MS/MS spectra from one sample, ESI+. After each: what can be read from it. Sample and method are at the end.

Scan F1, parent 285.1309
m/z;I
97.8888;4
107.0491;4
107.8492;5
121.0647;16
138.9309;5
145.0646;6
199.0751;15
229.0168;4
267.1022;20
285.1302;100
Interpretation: Fragments with one fitting formula: 121.0647 C8H9O+, 107.0491 C7H7O+. tR 3.1 min.

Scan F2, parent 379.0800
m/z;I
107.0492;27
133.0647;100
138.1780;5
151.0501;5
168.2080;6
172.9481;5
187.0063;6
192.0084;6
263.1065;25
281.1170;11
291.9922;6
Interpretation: Fragments with one fitting formula: 107.0492 C7H7O+. Tentative formulas, best first: C13H19N2O9S+ (score 0.32, explains 68%); C16H16ClN4O5+ (score 0.12, explains 68%). tR 3.6 min.

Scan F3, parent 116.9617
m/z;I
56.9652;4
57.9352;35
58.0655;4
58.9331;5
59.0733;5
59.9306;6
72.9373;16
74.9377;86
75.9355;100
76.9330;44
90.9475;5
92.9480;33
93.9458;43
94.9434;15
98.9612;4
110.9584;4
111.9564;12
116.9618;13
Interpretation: Reads as inorganic or metal-containing ion. Confidence 0.80. tR 12.0 min.

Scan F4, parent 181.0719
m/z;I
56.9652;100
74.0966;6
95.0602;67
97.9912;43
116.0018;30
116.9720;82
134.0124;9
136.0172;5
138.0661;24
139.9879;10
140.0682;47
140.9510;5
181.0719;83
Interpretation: Losses from the precursor: HNCO to 138.0661. Fragments with one fitting formula: 138.0661 C6H8N3O+, 95.0602 C5H7N2+, 74.0966 C4H12N+. tR 3.5 min.

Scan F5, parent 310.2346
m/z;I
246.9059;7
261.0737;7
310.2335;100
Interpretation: Composition C16H33NNaO3+; not identified further. This ion alone may not settle the call. tR 5.1 min.

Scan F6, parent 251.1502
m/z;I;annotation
59.9664;5;
111.0280;8;
181.0721;100;C7H9N4O2+ loss of C5H10
188.0614;6;
236.7960;8;
Interpretation: Tentative composition C12H19N4O2+. Confidence 0.51. tR 3.5 min.
Candidates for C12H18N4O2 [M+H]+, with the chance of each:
Verofylline, CCC(C)Cn1c(=O)n(C)c(=O)c2[nH]c(C)nc21 (39%)
something else (61%)

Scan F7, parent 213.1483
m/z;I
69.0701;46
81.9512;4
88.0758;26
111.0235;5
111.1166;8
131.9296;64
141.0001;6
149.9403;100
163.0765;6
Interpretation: Reads as inorganic or metal-containing ion. This scan alone may not settle the call. Confidence 0.77. tR 5.0 min.

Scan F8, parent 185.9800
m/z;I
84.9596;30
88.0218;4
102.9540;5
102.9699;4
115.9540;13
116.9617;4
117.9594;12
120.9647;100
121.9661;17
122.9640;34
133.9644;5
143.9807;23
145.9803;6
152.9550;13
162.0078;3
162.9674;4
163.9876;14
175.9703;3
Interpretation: Reads as inorganic or metal-containing ion. Confidence 0.80. tR 12.0 min.

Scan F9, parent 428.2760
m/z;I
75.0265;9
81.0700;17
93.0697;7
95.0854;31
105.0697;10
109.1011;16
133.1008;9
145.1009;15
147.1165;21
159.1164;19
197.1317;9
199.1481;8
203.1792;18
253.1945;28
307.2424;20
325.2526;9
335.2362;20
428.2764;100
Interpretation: Fragments with one fitting formula: 159.1164 C12H15+, 147.1165 C11H15+, 145.1009 C11H13+, 133.1008 C10H13+, 109.1011 C8H13+, 105.0697 C8H9+, 95.0854 C7H11+, 93.0697 C7H9+, 81.0700 C6H9+. tR 4.2 min.

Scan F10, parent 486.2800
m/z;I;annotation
71.0857;22;C5H11+
84.9598;9;
214.1112;24;
232.1219;79;
233.1248;10;
250.1316;13;C16H19NaO+•
258.1196;9;
260.1163;11;
275.1275;41;C16H19O4+
276.1318;12;
285.1114;69;
303.1223;42;C17H19O5+ loss of C9H22NNaO
353.2478;12;C24H33O2+ loss of C2H8NNaO4
371.2586;87;C24H35O3+ loss of C2H6NNaO3
372.2624;41;
389.2686;27;C24H37O4+ loss of C2H4NNaO2
439.2573;9;
486.2813;100;precursor
Interpretation: Tentative composition C26H41NNaO6+. This ion alone may not settle the call. Confidence 0.52. tR 4.2 min.

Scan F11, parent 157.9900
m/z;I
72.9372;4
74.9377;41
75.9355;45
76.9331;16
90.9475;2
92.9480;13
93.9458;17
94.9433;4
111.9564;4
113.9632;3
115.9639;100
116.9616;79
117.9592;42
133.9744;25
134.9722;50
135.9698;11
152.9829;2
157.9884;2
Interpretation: Reads as inorganic or metal-containing ion. Confidence 0.80. tR 12.0 min.

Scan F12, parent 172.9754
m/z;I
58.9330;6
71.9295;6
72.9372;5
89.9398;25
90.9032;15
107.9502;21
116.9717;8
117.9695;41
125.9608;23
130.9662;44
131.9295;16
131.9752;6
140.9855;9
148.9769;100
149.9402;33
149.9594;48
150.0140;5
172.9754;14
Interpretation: Reads as inorganic or metal-containing ion. Confidence 0.80. tR 12.0 min.

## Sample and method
Organism or sample type: Rattus norvegicus
Instrument: Q Exactive
Sample metadata: method: C18 reverse phase, positive mode, Q Exactive; setting: site NY; material: cecum; extract: 50% MeOH
Dataset: CMI - SEED - Cecum Metabolomics
MassIVE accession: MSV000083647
